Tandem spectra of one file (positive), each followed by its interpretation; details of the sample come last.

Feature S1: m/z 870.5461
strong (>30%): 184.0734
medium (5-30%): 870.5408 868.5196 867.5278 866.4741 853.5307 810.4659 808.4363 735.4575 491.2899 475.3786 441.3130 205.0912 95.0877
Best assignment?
Ion formula probably C46H81NO12P+. Likely class: Glycerophospholipids. Confidence 0.57. tR 8.1 min.
Fragment ions: 870.5408 precursor; 735.4575 C41H68O9P+ (C5H13NO3 lost); 491.2899 C28H44O5P+; 475.3786 C30H51O4+

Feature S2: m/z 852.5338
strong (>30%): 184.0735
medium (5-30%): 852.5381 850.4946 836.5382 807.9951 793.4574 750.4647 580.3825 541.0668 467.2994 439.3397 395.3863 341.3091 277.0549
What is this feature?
Ion formula probably C46H79NO11P+. This scan alone may not settle the call. Confidence 0.76. tR 8.2 min.
Candidates for C46H78NO11P [M+H]+, with the chance of each: CCC=CCC=CCC=CCC=CCCCCC(=O)OCC(COP(=O)([O-])OCC[N+](C)(C)C)OC(=O)CCCCCCC1C(=O)CC(O)C1C=CC(O)CCCCC (5%); CCCCCC=CCC=CCC=CCCCCC(=O)OCC(COP(=O)([O-])OCC[N+](C)(C)C)OC(=O)CCCC=CCC1C(=O)CC(O)C1C=CC(O)CCCCC (5%); something else (90%)
Fragment ions: 852.5381 precursor; 580.3825 C32H54NO8+; 467.2994 C26H43O7+; 439.3397 C26H47O5+; 395.3863 C26H51O2+

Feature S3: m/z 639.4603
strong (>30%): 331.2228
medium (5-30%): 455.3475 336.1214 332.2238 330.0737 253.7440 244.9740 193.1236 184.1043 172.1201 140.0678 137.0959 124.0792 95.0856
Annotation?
Ion formula probably C38H64NaO6+. This scan alone may not settle the call. tR 8.2 min.

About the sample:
Organism or sample type: Mus musculus
Acquired on: maXis
Sample: genotype: specific pathogen free; method: extraction ethanol-water (9:1); C18 positive ESI; extract: ethanol-water (9:1); health: healthy; sex: female
Study: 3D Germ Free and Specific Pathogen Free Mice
